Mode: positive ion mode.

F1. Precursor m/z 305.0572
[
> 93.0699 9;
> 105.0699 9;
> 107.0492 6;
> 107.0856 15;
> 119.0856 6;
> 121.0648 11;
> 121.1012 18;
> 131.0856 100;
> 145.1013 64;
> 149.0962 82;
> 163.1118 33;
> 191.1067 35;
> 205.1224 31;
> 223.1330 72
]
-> Likely formula C13H19BrO3 ([M+H]+, ion C13H20BrO3+). The selected precursor is its M+2 isotope peak. Estimated probability 0.72. RT = 9.9 min

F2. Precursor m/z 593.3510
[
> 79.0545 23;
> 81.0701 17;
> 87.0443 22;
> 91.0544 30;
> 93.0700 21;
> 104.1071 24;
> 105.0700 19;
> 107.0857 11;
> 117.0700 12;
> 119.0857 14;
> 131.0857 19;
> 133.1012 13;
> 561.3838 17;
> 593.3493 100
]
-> By mass alone: 119.0857 C9H11+, 117.0700 C9H9+, 107.0857 C8H11+, 105.0700 C8H9+, 104.1071 C5H14NO+, 93.0700 C7H9+, 91.0544 C7H7+, 87.0443 C4H7O2+, 81.0701 C6H9+, 79.0545 C6H7+. Commonly read as 104.1071 (choline), 91.0544 (benzyl or tropylium), though other structures fit. Formula: undetermined. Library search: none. RT = 9.9 min

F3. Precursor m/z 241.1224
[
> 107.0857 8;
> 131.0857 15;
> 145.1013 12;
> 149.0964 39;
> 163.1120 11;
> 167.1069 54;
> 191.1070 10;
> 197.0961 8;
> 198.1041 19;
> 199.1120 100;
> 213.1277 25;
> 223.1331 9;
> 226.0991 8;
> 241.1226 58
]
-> The ion is C16H17O2+. This scan alone may not settle the call. Estimated probability 0.98. RT = 10.0 min.
Peaks: 107.0857: C8H11+ (loss of C8H6O2); 191.1070: C12H15O2+ (loss of C4H2); 197.0961: C14H13O+ (loss of C2H4O); 198.1041: C14H14O+•; 199.1120: C14H15O+ (loss of C2H2O); 213.1277: C15H17O+ (loss of CO); 241.1226: C16H17O2+ precursor

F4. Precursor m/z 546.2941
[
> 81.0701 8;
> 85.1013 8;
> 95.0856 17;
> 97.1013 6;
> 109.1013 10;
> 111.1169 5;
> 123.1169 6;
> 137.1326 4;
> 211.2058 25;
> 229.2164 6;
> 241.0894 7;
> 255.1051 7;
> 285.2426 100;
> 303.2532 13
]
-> Tentatively the lipid SQMG 14:0 (C23H44O11S, [M+NH4]+). Estimated probability 0.66. RT = 10.0 min.
Peaks: 81.0701: C6H9+; 85.1013: C6H13+; 95.0856: C7H11+; 97.1013: C7H13+; 109.1013: C8H13+; 111.1169: C8H15+; 123.1169: C9H15+; 137.1326: C10H17+; 211.2058: C14H27O+; 229.2164: C14H29O2+; 241.0894: C12H17O3S+; 255.1051: C13H19O3S+; 285.2426: C17H33O3+; 303.2532: C17H35O4+

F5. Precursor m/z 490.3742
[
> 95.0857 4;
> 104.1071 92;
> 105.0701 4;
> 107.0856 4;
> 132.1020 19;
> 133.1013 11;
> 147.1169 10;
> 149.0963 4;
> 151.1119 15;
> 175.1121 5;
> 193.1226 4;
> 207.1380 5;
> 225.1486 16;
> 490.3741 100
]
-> Best ion formula, uncertain: C26H52NO7+. Estimated probability 0.80. RT = 10.0 min.
Peaks: 95.0857: C7H11+; 104.1071: C5H14NO+; 105.0701: C8H9+; 107.0856: C8H11+; 132.1020: C6H14NO2+; 147.1169: C11H15+; 151.1119: C10H15O+; 175.1121: C12H15O+; 193.1226: C12H17O2+; 207.1380: C13H19O2+; 225.1486: C13H21O3+; 490.3741: C26H52NO7+ precursor

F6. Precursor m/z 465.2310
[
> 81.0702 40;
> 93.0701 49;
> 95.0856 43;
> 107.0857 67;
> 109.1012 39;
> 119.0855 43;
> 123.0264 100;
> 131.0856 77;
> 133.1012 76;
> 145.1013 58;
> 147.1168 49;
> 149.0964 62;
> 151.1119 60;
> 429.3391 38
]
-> Best ion formula, uncertain: C25H37O6S+. Estimated probability 0.67. RT = 10.0 min.
Peaks: 81.0702: C6H9+; 93.0701: C7H9+; 95.0856: C7H11+; 107.0857: C8H11+; 109.1012: C8H13+; 119.0855: C9H11+; 123.0264: C7H7S+; 147.1168: C11H15+; 151.1119: C10H15O+

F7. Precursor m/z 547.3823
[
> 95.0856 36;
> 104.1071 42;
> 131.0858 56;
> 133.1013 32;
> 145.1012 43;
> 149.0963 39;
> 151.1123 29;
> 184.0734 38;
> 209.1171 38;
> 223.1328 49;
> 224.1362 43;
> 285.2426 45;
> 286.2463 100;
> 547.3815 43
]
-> By mass alone: 151.1123 C10H15O+, 104.1071 C5H14NO+, 95.0856 C7H11+. Commonly read as 104.1071 (choline), though other structures fit. Formula: undetermined. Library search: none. RT = 10.0 min

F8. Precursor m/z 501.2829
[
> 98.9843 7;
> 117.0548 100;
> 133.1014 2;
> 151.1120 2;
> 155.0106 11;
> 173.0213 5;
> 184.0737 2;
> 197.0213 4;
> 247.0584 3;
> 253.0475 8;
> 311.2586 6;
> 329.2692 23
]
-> Tentatively the lipid LPG 16:0;O (C22H45O10P, [M+H]+). Estimated probability 0.63. RT = 10.1 min.
Peaks: 98.9843: H4O4P+; 117.0548: C5H9O3+; 155.0106: C3H8O5P+; 173.0213: C3H10O6P+; 197.0213: C5H10O6P+; 253.0475: C8H14O7P+; 311.2586: C19H35O3+ (loss of C3H11O7P); 329.2692: C19H37O4+ (loss of C3H9O6P)

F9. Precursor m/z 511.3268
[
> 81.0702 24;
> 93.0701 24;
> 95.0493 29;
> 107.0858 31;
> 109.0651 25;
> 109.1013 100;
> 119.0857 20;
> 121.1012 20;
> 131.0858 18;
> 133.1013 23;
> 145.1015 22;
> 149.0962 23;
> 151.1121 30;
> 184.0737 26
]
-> Likely formula C28H46O8 ([M+H]+, ion C28H47O8+). Estimated probability 0.89. RT = 10.1 min.
Peaks: 81.0702: C6H9+; 93.0701: C7H9+; 95.0493: C6H7O+; 107.0858: C8H11+; 109.0651: C7H9O+; 109.1013: C8H13+; 119.0857: C9H11+; 151.1121: C10H15O+; 184.0737: C9H12O4+•

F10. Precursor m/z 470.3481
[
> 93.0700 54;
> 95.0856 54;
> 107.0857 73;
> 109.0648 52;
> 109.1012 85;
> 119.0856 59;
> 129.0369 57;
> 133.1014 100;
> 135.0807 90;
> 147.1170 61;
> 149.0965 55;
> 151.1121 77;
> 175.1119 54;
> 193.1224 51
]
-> Best ion formula, uncertain: C26H48NO6+. Estimated probability 0.54. RT = 10.1 min.
Peaks: 93.0700: C7H9+; 95.0856: C7H11+; 107.0857: C8H11+; 109.0648: C7H9O+; 109.1012: C8H13+; 119.0856: C9H11+; 135.0807: C9H11O+; 147.1170: C11H15+; 151.1121: C10H15O+; 175.1119: C12H15O+; 193.1224: C12H17O2+

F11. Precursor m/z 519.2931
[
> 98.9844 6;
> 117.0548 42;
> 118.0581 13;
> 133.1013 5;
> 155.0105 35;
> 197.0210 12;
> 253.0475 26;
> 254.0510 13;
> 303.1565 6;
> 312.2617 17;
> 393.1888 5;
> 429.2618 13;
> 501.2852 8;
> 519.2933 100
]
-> Likely formula C27H44O8 ([M+Na]+, ion C27H44NaO8+). Estimated probability 0.84. RT = 10.2 min.
Peaks: 117.0548: C5H9O3+; 303.1565: C16H24NaO4+; 393.1888: C19H30NaO7+ (loss of C8H14O); 429.2618: C24H38NaO5+ (loss of C3H6O3); 519.2933: C27H44NaO8+ precursor

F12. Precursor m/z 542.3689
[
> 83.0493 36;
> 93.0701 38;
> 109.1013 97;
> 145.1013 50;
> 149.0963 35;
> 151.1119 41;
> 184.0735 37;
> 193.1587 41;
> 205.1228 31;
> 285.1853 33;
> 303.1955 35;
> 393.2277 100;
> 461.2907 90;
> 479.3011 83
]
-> Candidate ion formulas, none certain: C29H52NO8+, score 0.75. Assuming C29H52NO8+: peaks explained: 479.3011 C27H43O7+, 461.2907 C27H41O6+, 285.1853 C19H25O2+, 205.1228 C13H17O2+, 193.1587 C13H21O+, 151.1119 C10H15O+, 109.1013 C8H13+, 93.0701 C7H9+, 83.0493 C5H7O+. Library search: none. RT = 10.2 min

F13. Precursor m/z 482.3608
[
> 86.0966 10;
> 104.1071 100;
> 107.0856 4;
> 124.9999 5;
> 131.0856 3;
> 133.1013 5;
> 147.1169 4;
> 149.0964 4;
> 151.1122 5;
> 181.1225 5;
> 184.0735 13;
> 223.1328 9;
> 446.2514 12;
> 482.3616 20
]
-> Probably LPC O-16:0, C24H52NO6P, as [M+H]+. Estimated probability 0.76. RT = 10.2 min.
Peaks: 86.0966: C5H12N+; 104.1071: C5H14NO+; 107.0856: C8H11+; 124.9999: C2H6O4P+; 151.1122: C10H15O+; 181.1225: C11H17O2+; 184.0735: C5H15NO4P+; 223.1328: C13H19O3+; 482.3616: C24H53NO6P+ precursor

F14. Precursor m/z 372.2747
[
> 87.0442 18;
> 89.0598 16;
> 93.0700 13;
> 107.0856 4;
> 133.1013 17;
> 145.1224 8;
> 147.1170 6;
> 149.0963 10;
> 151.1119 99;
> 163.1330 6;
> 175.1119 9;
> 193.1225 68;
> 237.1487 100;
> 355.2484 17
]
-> Likely formula C20H34O5 ([M+NH4]+, ion C20H38NO5+). Estimated probability 1.00. RT = 10.2 min.
Peaks: 87.0442: C4H7O2+; 93.0700: C7H9+; 107.0856: C8H11+; 145.1224: C8H17O2+; 147.1170: C11H15+; 151.1119: C10H15O+; 163.1330: C8H19O3+; 175.1119: C12H15O+ (loss of C8H23NO4); 193.1225: C12H17O2+ (loss of C8H21NO3); 355.2484: C20H35O5+ (loss of NH3)
Possible structures for C20H34O5 [M+NH4]+ (probability): CCC=CCC1C(=O)CCC1CC(=O)OCCOCCOCCCC (in silico): 0.15; something else: 0.85

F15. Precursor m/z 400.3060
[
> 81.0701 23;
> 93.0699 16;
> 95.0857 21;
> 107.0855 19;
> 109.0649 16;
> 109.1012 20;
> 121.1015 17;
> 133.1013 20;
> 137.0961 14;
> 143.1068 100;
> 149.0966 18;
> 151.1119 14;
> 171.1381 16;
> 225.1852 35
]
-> Likely formula C22H38O5 ([M+NH4]+, ion C22H42NO5+). Estimated probability 0.77. RT = 10.2 min.
Peaks: 81.0701: C6H9+; 93.0699: C7H9+; 95.0857: C7H11+; 107.0855: C8H11+; 109.0649: C7H9O+; 109.1012: C8H13+; 137.0961: C9H13O+; 143.1068: C8H15O2+; 151.1119: C10H15O+; 171.1381: C10H19O2+; 225.1852: C14H25O2+ (loss of C8H17NO3)

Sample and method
Source given for the study: Ocean Environmental Samples
MS platform: Q Exactive
Method: Q Exactive
Setting: ocean, CCE P2107 cruise
Title: 220420 CCEP2107JA EnvMetabOrbi
